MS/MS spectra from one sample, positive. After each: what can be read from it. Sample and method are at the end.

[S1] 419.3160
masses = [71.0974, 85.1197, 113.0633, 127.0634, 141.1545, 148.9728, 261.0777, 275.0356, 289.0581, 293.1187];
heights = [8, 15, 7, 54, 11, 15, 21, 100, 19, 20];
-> Best ion formula, uncertain: C26H43O4+. A better scan would help confirm this. Some main peaks are unassigned, so the spectrum may be mixed. Elutes at 36.5 min.

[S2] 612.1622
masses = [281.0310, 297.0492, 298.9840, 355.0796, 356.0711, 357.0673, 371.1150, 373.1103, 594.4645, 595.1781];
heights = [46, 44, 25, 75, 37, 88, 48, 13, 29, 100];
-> Likely siloxane background ion. A better scan would help confirm this. Elutes at 36.6 min.

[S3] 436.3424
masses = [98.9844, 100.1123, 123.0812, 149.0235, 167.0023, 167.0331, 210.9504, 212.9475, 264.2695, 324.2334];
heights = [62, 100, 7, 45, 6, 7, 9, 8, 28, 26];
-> Fragments with one fitting formula: 123.0812 C8H11O+, 100.1123 C6H14N+. Elutes at 36.8 min.

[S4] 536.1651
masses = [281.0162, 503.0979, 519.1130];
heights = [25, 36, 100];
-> Likely siloxane background ion. A better scan would help confirm this. Elutes at 36.9 min.

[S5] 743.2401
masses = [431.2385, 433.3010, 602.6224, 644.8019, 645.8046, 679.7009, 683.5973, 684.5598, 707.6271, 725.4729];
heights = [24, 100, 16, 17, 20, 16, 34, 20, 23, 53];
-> Best ion formula, uncertain: C33H43O19+. A better scan would help confirm this. Some main peaks are unassigned, so the spectrum may be mixed. Elutes at 36.9 min.

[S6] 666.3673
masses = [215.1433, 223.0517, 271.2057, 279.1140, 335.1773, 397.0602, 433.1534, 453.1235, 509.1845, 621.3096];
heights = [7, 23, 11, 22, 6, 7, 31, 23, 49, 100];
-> Mass differences fit C2H7N to 621.3096. Elutes at 37.0 min.

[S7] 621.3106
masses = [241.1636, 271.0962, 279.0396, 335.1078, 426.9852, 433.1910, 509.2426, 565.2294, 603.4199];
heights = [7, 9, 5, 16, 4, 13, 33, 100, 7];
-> Ion formula C33H51O7P2+; adduct and structure open. A better scan would help confirm this. Elutes at 37.1 min.

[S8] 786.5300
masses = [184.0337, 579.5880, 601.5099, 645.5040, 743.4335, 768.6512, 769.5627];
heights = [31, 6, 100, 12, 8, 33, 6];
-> Best ion formula, uncertain: C42H77NO10P+. A better scan would help confirm this. Elutes at 37.2 min.
Peak formulas, by exact mass: m/z 645.5040 C40H70O4P+

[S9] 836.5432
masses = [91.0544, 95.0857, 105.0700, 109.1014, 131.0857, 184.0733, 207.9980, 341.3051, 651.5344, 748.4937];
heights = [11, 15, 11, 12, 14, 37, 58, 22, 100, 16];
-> Tentatively the lipid PS 40:6 (C46H78NO10P, [M+H]+). Elutes at 37.2 min.
Peak formulas, by exact mass: m/z 748.4937 C42H71NO8P+; m/z 341.3051 C21H41O3+; m/z 184.0733 C5H15NO4P+; m/z 131.0857 C10H11+; m/z 109.1014 C8H13+; m/z 105.0700 C8H9+; m/z 95.0857 C7H11+; m/z 91.0544 C7H7+

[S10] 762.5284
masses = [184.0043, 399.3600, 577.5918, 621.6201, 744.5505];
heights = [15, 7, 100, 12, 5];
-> Ion formula C40H77NO10P+; adduct and structure open. A better scan would help confirm this. Elutes at 37.3 min.
Peak formulas, by exact mass: m/z 577.5918 C39H77O2+

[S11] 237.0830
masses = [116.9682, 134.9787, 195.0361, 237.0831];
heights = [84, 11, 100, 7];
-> Probably not a sample metabolite as such: calcium adduct ion, CaC8H21O3S+. Elutes at 37.5 min.

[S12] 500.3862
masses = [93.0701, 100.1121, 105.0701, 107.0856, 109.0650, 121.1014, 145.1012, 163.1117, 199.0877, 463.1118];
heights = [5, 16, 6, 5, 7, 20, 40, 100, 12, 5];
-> Fragments with one fitting formula: 145.1012 C11H13+, 121.1014 C9H13+, 109.0650 C7H9O+, 107.0856 C8H11+, 105.0701 C8H9+, 100.1121 C6H14N+, 93.0701 C7H9+. Formula candidates: C28H55NO4P+ 0.48. Elutes at 37.6 min.

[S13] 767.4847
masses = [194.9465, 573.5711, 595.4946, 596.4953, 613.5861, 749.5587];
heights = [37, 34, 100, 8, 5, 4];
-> Best ion formula, uncertain: C40H73NaO10P+. This ion alone may not settle the call. Elutes at 37.7 min.
Peak formulas, by exact mass: m/z 595.4946 C36H67O6+

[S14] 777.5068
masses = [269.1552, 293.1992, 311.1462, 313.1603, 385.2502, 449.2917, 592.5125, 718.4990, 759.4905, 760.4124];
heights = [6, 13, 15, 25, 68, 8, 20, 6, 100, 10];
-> Best ion formula, uncertain: C44H74O9P+. A better scan would help confirm this. Elutes at 37.8 min.

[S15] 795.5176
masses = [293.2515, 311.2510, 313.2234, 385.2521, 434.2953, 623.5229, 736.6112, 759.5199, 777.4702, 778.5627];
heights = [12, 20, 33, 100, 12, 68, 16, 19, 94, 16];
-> Likely formula C44H75O10P ([M+H]+, ion C44H76O10P+). A better scan would help confirm this. Elutes at 37.9 min.
Peak formulas, by exact mass: m/z 623.5229 C38H71O6+

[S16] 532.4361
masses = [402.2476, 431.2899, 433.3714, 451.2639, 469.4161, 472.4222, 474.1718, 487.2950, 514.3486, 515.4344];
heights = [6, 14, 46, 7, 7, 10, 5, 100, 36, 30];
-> Best ion formula, uncertain: C33H58NO4+. A better scan would help confirm this. Some main peaks are unassigned, so the spectrum may be mixed. Elutes at 38.0 min.

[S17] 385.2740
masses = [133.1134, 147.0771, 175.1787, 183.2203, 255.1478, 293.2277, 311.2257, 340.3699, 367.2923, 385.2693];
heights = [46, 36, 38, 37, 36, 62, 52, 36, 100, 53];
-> No annotation. Elutes at 38.1 min.

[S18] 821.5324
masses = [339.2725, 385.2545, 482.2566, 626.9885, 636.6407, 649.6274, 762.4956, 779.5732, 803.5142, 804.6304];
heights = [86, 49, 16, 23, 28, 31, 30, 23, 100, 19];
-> Best ion formula, uncertain: C46H78O10P+. A better scan would help confirm this. Some main peaks are unassigned, so the spectrum may be mixed. Elutes at 38.1 min.

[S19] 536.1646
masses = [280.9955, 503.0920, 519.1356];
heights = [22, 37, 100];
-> Likely siloxane background ion. A better scan would help confirm this. Elutes at 38.2 min.

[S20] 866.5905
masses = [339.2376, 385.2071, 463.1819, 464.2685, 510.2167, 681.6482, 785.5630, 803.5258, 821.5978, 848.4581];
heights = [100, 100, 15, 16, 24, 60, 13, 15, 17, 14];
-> Best ion formula, uncertain: C48H85NO10P+. A better scan would help confirm this. Elutes at 38.2 min.

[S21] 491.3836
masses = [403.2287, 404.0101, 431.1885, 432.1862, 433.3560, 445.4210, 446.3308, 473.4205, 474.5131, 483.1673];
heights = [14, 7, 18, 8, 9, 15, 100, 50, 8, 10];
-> Best ion formula, uncertain: C29H51N2O4+. A better scan would help confirm this. Elutes at 38.5 min.

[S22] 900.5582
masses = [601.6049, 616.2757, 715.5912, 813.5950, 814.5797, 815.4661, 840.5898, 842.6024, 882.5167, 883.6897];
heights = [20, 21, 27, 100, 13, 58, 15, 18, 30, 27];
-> Ion formula C47H83NO13P+; adduct and structure open. This ion alone may not settle the call. Elutes at 38.5 min.

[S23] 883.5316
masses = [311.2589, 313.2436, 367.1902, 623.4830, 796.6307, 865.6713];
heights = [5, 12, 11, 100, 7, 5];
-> Probably PI 38:6, C47H79O13P, as [M+H]+. A better scan would help confirm this. Elutes at 38.6 min.
Peak formulas, by exact mass: m/z 367.1902 C23H27O4+; m/z 311.2589 C19H35O3+

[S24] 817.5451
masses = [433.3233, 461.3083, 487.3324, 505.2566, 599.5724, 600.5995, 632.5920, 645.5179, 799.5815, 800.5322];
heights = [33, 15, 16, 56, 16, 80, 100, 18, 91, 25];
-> Best ion formula, uncertain: C48H73N4O7+. This ion alone may not settle the call. Some main peaks are unassigned, so the spectrum may be mixed. Elutes at 38.6 min.

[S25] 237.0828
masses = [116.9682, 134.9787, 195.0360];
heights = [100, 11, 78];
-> Probably not a sample metabolite as such: calcium adduct ion, CaC8H21O3S+. Elutes at 38.6 min.

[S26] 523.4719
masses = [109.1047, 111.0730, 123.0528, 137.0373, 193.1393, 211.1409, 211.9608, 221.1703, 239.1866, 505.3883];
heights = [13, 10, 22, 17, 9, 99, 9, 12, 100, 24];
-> Ion formula C33H63O4+; adduct and structure open. A better scan would help confirm this. Elutes at 38.8 min.

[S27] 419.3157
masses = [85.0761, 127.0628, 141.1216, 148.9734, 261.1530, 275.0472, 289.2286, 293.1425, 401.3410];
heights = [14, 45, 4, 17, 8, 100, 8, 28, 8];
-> Best ion formula, uncertain: C26H43O4+. A better scan would help confirm this. Some main peaks are unassigned, so the spectrum may be mixed. Elutes at 38.8 min.

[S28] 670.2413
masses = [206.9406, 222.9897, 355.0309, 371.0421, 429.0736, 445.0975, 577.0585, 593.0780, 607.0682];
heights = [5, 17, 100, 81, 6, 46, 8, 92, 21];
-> Likely siloxane background ion. A better scan would help confirm this. Elutes at 38.9 min.

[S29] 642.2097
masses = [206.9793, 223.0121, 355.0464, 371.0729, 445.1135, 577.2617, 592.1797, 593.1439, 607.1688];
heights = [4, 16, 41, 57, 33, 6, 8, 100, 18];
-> Likely siloxane background ion. A better scan would help confirm this. Elutes at 38.9 min.

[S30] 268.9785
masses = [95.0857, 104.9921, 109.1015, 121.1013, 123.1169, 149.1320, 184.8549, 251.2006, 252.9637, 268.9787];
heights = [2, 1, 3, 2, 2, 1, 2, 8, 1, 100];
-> Unassigned. Elutes at 39.1 min.

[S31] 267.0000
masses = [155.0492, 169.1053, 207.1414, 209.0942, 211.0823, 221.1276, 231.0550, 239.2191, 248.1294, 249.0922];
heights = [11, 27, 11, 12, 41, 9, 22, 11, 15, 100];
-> Likely inorganic or metal-containing ion. A better scan would help confirm this. Elutes at 39.2 min.

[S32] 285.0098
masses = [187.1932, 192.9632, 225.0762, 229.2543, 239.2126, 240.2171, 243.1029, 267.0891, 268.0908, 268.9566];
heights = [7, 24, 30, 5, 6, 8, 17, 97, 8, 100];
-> Likely inorganic or metal-containing ion. A better scan would help confirm this. Elutes at 39.3 min.

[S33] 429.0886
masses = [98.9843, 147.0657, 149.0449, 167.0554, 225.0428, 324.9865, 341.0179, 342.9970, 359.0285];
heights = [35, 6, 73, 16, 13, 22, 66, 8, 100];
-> Likely siloxane background ion. Elutes at 39.4 min.

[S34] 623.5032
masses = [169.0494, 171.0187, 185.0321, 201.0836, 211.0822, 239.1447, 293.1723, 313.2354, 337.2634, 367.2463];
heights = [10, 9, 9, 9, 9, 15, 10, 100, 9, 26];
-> Ion formula C41H67O4+; adduct and structure open. A better scan would help confirm this. Elutes at 39.4 min.

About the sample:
Organism: Mus musculus
Instrument: LTQ Orbitrap Velos
Method: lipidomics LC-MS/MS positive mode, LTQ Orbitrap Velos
Material: lung
Time: 7 days
Project: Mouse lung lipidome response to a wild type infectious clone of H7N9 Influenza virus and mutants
